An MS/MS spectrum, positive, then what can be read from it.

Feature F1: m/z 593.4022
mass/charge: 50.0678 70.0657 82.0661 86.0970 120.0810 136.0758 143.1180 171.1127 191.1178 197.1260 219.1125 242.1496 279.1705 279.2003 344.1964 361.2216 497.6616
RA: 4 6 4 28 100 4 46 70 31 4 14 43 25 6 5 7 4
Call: Low-mass fragments fit 143.1180 C7H15N2O+, 120.0810 C8H10N+, 86.0970 C5H12N+, 70.0657 C4H8N+. Commonly read as 120.0810 (phenylalanine immonium), 86.0970 (leucine or isoleucine immonium), though other structures fit. Retention 371 s.

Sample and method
Organism or sample type: Trichormus variabilis ATCC 29413
Mass spectrometer: Q Exactive HF
Study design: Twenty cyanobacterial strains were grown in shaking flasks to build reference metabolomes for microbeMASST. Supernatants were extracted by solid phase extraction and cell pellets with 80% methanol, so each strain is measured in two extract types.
Sample metadata: material: culture supernatant; setting: shaking flask culture; extract: solid phase extraction
Title: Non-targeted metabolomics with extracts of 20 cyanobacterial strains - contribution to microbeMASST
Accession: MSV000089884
